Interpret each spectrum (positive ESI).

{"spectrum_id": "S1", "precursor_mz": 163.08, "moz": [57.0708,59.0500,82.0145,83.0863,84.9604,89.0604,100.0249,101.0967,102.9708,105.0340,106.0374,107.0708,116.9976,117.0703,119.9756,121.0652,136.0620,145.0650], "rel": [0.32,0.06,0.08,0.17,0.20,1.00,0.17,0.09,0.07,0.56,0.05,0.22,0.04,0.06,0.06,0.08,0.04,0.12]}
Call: By mass alone: 101.0967 C6H13O+, 89.0604 C4H9O2+, 83.0863 C6H11+, 59.0500 C3H7O+, 57.0708 C4H9+. Eluted at 0.8 min.

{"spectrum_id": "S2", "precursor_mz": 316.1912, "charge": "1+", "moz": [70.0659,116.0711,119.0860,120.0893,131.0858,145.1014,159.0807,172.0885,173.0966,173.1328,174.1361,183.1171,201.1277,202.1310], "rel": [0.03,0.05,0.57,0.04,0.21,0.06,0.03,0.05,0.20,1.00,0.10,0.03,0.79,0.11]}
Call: By mass alone: 173.1328 C13H17+, 145.1014 C11H13+, 131.0858 C10H11+, 119.0860 C9H11+, 116.0711 C5H10NO2+. Eluted at 1.0 min.

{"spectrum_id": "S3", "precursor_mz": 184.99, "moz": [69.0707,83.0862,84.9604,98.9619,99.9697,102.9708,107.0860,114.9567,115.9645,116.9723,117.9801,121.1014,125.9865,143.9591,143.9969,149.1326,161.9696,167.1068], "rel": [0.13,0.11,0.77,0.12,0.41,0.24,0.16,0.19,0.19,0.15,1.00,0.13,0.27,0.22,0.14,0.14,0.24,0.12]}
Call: No confident match or formula. Eluted at 0.9 min.

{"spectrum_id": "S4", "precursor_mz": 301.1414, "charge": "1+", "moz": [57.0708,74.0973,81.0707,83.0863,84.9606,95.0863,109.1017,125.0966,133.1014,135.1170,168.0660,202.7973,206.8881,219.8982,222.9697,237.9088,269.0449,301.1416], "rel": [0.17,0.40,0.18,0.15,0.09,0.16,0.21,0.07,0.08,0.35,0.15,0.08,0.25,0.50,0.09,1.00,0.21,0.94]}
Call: By mass alone: 133.1014 C10H13+, 125.0966 C8H13O+, 109.1017 C8H13+, 95.0863 C7H11+, 83.0863 C6H11+, 81.0707 C6H9+, 74.0973 C4H12N+, 57.0708 C4H9+. Eluted at 0.9 min.

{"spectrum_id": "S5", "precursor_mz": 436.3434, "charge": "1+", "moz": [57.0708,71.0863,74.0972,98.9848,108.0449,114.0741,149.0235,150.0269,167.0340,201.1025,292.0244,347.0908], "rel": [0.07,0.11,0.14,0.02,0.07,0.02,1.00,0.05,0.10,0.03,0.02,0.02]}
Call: By mass alone: 108.0449 C6H6NO+, 74.0972 C4H12N+, 71.0863 C5H11+, 57.0708 C4H9+. Eluted at 0.6 min.

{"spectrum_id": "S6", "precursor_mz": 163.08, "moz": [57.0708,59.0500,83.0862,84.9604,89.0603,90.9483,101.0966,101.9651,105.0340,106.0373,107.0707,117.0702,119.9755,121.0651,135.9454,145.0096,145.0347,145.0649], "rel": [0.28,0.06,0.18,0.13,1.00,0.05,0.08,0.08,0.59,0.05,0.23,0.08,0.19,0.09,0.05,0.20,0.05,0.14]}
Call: By mass alone: 101.0966 C6H13O+, 89.0603 C4H9O2+, 83.0862 C6H11+, 59.0500 C3H7O+, 57.0708 C4H9+. Eluted at 0.1 min.

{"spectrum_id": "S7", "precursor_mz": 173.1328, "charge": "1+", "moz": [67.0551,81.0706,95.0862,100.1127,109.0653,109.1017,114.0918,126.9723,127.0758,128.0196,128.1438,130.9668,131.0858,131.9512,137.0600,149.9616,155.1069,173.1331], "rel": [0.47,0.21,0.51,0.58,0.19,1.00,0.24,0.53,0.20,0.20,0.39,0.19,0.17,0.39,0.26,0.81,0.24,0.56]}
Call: By mass alone: 131.0858 C10H11+, 95.0862 C7H11+, 81.0706 C6H9+, 67.0551 C5H7+. Eluted at 0.5 min.

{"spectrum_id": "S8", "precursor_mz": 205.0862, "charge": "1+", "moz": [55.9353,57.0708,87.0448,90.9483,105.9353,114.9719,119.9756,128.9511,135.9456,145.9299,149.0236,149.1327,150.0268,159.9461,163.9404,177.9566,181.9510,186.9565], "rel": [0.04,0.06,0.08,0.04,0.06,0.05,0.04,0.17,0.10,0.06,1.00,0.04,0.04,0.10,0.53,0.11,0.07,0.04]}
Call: By mass alone: 87.0448 C4H7O2+, 57.0708 C4H9+. Eluted at 0.4 min.

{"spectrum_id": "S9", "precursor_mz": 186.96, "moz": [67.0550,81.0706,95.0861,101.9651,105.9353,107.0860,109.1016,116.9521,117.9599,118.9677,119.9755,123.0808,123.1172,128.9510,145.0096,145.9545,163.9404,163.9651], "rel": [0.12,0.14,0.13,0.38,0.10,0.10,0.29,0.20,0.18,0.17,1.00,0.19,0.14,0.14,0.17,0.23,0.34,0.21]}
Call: Likely inorganic or metal-containing ion. This scan alone may not settle the call. Eluted at 0.1 min.

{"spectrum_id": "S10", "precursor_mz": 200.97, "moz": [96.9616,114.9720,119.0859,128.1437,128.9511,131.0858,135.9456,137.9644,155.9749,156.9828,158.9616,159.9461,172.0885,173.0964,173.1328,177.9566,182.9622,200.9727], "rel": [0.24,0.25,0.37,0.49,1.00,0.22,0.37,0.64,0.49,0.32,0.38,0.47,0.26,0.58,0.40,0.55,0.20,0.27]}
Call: Likely inorganic or metal-containing ion. Eluted at 0.2 min.

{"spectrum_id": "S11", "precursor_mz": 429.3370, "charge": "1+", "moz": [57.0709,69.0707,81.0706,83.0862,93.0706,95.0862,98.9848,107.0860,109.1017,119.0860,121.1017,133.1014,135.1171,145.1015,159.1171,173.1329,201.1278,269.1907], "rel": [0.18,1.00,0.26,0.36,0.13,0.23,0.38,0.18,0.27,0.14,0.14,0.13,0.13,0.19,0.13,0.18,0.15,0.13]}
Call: By mass alone: 173.1329 C13H17+, 159.1171 C12H15+, 145.1015 C11H13+, 133.1014 C10H13+, 121.1017 C9H13+, 119.0860 C9H11+, 109.1017 C8H13+, 107.0860 C8H11+, 95.0862 C7H11+, 93.0706 C7H9+, 83.0862 C6H11+, 81.0706 C6H9+, 69.0707 C5H9+. Eluted at 0.5 min.

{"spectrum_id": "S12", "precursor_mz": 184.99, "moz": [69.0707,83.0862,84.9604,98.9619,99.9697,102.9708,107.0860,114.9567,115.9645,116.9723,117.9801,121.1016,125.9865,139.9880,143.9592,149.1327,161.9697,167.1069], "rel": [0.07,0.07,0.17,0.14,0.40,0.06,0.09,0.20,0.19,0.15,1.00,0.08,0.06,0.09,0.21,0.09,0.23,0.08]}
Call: No annotation. Eluted at 0.1 min.

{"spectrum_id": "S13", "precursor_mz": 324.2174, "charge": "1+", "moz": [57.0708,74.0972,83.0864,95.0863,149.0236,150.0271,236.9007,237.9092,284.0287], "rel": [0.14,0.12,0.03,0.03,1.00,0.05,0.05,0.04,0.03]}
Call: By mass alone: 74.0972 C4H12N+, 57.0708 C4H9+. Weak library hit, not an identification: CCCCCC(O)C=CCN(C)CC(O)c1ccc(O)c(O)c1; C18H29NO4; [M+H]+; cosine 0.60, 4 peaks. Eluted at 1.1 min.

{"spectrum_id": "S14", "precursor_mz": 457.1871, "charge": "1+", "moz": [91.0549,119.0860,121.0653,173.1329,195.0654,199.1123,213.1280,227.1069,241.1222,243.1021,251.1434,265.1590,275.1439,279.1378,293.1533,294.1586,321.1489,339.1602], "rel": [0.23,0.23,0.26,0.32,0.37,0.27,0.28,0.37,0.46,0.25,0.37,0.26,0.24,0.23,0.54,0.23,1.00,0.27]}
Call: Likely calcium adduct ion: CaC16H35NO11+. Eluted at 0.1 min.

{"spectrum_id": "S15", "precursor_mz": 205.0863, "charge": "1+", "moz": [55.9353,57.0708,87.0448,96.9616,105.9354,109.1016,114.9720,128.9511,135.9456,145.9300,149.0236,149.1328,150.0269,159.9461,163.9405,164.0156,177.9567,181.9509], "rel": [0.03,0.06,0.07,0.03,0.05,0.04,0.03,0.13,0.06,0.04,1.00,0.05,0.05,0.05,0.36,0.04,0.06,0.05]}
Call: By mass alone: 87.0448 C4H7O2+, 57.0708 C4H9+. Eluted at 1.1 min.

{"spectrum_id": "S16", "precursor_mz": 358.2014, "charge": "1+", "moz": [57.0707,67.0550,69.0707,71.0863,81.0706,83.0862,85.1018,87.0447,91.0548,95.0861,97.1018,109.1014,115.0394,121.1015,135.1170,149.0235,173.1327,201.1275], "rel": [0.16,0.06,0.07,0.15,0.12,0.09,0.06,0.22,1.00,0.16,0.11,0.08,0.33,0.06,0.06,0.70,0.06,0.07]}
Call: By mass alone: 173.1327 C13H17+, 121.1015 C9H13+, 115.0394 C5H7O3+, 109.1014 C8H13+, 97.1018 C7H13+, 95.0861 C7H11+, 91.0548 C7H7+, 87.0447 C4H7O2+, 85.1018 C6H13+, 83.0862 C6H11+, 81.0706 C6H9+, 71.0863 C5H11+, 69.0707 C5H9+, 67.0550 C5H7+, 57.0707 C4H9+. Eluted at 0.8 min.

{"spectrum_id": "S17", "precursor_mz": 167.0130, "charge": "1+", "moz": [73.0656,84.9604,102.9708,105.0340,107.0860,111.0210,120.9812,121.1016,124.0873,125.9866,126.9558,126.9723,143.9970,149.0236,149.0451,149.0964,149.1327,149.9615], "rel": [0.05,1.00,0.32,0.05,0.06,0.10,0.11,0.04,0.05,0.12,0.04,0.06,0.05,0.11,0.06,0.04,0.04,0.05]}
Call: Likely inorganic or metal-containing ion. Eluted at 0.3 min.

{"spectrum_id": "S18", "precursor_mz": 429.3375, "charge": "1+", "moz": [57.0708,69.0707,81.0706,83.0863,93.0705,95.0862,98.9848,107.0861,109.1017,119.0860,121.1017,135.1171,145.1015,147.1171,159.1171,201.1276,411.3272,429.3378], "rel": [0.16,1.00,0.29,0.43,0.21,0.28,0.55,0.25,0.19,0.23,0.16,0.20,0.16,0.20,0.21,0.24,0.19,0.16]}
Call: By mass alone: 159.1171 C12H15+, 147.1171 C11H15+, 145.1015 C11H13+, 121.1017 C9H13+, 119.0860 C9H11+, 109.1017 C8H13+, 107.0861 C8H11+, 95.0862 C7H11+, 93.0705 C7H9+, 83.0863 C6H11+, 81.0706 C6H9+, 69.0707 C5H9+, 57.0708 C4H9+. Eluted at 0.9 min.

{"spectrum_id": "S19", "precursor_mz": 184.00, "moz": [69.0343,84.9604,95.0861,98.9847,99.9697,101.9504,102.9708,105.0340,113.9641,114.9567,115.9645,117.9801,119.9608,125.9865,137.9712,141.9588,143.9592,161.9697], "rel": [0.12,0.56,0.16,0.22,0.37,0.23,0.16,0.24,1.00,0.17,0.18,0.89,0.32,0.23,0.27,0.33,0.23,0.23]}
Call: Likely inorganic or metal-containing ion. Eluted at 1.1 min.

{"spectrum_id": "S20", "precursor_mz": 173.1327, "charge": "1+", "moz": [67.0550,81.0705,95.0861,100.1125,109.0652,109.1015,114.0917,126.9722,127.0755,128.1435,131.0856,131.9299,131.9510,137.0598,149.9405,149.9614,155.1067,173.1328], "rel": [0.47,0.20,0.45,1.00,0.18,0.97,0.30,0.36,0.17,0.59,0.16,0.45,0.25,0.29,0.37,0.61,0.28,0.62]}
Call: By mass alone: 131.0856 C10H11+, 95.0861 C7H11+, 81.0705 C6H9+, 67.0550 C5H7+. Eluted at 0.8 min.

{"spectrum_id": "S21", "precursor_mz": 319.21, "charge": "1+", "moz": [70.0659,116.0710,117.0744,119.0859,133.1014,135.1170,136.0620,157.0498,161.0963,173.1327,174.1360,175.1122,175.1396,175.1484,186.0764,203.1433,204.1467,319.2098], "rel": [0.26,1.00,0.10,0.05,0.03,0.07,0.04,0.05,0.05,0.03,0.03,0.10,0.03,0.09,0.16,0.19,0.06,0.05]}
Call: By mass alone: 116.0710 C5H10NO2+, 70.0659 C4H8N+. Eluted at 0.2 min.

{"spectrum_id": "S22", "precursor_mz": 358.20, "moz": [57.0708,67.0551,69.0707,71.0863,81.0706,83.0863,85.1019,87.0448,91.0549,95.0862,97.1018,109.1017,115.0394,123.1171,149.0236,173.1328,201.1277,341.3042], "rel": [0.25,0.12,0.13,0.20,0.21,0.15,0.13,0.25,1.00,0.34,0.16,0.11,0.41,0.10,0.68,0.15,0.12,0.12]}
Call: By mass alone: 173.1328 C13H17+, 123.1171 C9H15+, 115.0394 C5H7O3+, 109.1017 C8H13+, 97.1018 C7H13+, 95.0862 C7H11+, 91.0549 C7H7+, 87.0448 C4H7O2+, 85.1019 C6H13+, 83.0863 C6H11+, 81.0706 C6H9+, 71.0863 C5H11+, 69.0707 C5H9+, 67.0551 C5H7+, 57.0708 C4H9+. Eluted at 0.1 min.

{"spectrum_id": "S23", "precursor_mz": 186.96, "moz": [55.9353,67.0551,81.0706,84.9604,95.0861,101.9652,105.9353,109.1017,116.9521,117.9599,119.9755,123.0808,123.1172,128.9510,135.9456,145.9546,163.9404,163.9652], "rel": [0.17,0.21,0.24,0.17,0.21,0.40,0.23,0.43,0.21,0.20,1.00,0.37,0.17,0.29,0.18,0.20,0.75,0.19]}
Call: Likely inorganic or metal-containing ion. This scan alone may not settle the call. Eluted at 0.8 min.

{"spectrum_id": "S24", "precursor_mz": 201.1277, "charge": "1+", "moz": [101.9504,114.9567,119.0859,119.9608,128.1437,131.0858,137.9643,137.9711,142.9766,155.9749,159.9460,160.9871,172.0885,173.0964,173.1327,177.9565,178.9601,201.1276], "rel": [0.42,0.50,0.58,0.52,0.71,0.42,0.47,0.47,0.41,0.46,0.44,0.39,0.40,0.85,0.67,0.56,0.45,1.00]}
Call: By mass alone: 173.1327 C13H17+, 131.0858 C10H11+, 128.1437 C8H18N+, 119.0859 C9H11+. Eluted at 1.1 min.

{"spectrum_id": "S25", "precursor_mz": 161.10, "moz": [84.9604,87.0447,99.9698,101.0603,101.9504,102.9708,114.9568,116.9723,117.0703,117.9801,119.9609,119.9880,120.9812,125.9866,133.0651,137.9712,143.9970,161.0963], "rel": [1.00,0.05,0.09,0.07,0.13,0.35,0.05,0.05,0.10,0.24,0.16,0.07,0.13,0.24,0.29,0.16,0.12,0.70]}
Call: No annotation. Eluted at 1.0 min.

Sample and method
Species: Aspergillus aculeatus
Mass spectrometer: Q Exactive
Title: FAC-MS A terreus
Tags: FAC-MS
Accession: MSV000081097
